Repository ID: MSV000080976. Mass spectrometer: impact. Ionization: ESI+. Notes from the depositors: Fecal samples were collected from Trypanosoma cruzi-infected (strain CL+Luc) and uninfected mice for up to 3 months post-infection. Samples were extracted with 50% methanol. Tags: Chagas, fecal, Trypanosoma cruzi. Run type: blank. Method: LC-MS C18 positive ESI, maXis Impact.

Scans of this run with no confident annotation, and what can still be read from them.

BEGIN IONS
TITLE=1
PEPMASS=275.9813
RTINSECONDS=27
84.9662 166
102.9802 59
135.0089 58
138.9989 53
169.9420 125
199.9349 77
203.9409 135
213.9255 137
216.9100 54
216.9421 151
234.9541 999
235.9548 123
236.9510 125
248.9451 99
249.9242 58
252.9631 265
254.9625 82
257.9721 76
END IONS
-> Reads as inorganic or metal-containing ion. A better scan would help confirm this.

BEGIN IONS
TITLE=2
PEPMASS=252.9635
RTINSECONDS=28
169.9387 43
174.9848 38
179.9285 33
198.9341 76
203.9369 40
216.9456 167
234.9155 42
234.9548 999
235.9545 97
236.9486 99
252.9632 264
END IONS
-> Reads as inorganic or metal-containing ion.

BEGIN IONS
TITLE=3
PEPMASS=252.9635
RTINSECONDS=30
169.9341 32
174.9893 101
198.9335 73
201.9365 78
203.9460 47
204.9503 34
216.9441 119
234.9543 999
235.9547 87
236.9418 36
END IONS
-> Reads as inorganic or metal-containing ion.

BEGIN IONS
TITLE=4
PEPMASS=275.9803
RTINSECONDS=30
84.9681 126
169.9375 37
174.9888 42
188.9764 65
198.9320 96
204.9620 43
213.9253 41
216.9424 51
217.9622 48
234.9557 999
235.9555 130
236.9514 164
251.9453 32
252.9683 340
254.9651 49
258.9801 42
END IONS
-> Reads as inorganic or metal-containing ion.

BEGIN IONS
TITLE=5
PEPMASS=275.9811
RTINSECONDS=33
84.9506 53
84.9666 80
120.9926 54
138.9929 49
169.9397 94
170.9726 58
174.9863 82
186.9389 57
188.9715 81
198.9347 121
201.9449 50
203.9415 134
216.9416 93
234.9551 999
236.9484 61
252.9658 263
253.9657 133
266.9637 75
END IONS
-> Reads as inorganic or metal-containing ion. A better scan would help confirm this.

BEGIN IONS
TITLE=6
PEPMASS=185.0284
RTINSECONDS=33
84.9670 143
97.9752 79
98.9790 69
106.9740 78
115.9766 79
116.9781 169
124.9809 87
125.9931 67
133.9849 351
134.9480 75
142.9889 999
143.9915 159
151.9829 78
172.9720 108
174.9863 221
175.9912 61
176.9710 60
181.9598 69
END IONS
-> Reads as inorganic or metal-containing ion.

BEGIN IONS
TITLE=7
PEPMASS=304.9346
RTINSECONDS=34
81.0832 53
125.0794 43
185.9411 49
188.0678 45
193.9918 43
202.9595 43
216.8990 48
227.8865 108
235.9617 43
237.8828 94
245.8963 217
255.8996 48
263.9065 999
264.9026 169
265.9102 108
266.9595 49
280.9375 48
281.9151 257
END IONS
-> Reads as inorganic or metal-containing ion.

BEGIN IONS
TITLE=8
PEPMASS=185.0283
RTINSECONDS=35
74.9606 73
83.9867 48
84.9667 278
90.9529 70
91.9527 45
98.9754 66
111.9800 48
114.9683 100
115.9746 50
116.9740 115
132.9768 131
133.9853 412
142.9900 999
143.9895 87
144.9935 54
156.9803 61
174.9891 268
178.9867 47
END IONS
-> Reads as inorganic or metal-containing ion.

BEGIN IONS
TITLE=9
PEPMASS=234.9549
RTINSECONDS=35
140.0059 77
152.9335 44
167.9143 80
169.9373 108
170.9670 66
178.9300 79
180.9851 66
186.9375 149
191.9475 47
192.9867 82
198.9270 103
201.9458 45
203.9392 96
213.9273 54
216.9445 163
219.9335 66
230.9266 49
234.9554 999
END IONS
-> Mass differences fit H2O to 216.9445.

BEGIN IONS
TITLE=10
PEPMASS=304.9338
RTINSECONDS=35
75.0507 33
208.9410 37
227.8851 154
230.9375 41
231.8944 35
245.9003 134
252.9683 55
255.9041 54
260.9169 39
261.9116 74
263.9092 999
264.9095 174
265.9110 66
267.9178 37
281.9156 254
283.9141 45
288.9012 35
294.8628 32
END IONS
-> Reads as inorganic or metal-containing ion.

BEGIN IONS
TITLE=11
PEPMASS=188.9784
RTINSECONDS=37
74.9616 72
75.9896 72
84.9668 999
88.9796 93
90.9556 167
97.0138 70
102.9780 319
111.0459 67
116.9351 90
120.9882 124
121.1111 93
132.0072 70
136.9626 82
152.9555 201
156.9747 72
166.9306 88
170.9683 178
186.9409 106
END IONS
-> Mass differences fit H2O to 170.9683, C3H2O3 to 102.9780.

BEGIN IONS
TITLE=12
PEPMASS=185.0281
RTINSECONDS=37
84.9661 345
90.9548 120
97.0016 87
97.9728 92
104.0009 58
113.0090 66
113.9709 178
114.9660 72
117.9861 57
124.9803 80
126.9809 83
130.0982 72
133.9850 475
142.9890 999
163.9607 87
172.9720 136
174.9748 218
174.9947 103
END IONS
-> Reads as inorganic or metal-containing ion.

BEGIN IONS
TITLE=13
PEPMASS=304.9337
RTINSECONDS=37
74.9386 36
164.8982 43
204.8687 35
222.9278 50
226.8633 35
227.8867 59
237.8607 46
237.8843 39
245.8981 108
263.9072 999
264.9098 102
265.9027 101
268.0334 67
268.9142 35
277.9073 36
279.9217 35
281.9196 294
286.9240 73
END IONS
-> Reads as inorganic or metal-containing ion.

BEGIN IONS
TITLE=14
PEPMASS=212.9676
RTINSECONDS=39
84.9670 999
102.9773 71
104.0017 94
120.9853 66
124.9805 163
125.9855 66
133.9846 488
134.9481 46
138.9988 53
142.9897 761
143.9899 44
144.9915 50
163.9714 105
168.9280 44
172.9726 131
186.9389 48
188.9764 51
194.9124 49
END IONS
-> Reads as inorganic or metal-containing ion.

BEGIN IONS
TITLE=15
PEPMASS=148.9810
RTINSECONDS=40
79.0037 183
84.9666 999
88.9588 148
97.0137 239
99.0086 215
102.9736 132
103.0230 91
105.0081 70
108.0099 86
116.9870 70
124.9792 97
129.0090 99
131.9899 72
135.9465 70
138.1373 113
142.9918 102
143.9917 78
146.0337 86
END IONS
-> Reads as inorganic or metal-containing ion. A better scan would help confirm this.

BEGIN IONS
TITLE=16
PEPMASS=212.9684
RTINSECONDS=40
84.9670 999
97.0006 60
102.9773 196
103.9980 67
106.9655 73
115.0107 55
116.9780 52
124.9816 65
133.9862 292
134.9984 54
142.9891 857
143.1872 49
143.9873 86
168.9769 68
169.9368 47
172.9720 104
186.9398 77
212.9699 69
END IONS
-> Reads as inorganic or metal-containing ion.

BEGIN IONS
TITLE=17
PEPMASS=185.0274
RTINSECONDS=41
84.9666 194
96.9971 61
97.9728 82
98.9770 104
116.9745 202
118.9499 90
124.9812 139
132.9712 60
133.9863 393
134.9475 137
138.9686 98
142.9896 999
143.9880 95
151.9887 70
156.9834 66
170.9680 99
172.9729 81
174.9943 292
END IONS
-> Reads as inorganic or metal-containing ion.

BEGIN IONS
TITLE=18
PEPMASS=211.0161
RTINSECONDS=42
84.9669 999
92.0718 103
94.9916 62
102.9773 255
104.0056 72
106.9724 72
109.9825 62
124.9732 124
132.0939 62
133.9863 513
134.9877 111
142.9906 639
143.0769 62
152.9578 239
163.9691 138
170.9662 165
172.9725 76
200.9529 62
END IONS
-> Reads as inorganic or metal-containing ion. A better scan would help confirm this.

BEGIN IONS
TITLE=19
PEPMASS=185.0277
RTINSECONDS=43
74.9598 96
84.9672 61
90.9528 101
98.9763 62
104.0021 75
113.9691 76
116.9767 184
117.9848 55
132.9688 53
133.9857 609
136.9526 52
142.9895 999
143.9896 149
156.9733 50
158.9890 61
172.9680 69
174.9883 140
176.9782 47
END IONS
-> Reads as inorganic or metal-containing ion.

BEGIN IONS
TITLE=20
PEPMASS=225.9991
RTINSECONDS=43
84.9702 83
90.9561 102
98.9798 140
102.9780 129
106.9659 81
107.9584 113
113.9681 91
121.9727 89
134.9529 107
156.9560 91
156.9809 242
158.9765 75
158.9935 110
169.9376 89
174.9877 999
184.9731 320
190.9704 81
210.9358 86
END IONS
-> Candidate ion formulas, none certain: C9H8NO2S2+ (47% of fragment height).

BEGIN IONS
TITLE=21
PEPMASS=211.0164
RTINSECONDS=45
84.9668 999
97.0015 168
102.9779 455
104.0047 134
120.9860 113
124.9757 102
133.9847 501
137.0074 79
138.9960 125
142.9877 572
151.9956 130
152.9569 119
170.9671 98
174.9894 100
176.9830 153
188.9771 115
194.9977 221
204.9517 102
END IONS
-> Reads as inorganic or metal-containing ion. A better scan would help confirm this.

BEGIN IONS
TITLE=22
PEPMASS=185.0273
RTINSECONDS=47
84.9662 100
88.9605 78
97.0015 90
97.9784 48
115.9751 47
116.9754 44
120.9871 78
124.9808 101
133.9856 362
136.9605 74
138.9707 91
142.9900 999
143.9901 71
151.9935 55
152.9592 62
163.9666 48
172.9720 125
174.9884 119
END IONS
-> Reads as inorganic or metal-containing ion.

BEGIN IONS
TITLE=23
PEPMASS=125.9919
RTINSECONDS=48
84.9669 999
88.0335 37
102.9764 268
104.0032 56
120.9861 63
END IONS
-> Reads as inorganic or metal-containing ion.

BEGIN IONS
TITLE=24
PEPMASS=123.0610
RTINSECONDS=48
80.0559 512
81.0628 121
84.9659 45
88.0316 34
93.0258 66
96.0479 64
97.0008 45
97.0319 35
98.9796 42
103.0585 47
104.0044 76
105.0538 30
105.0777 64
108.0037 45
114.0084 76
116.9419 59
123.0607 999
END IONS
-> Mass differences fit HNCO to 80.0559.

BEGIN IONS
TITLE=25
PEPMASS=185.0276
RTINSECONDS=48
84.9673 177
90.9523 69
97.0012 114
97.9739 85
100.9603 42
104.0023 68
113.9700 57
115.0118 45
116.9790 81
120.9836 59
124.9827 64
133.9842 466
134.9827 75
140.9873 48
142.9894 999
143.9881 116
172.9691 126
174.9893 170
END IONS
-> Reads as inorganic or metal-containing ion.
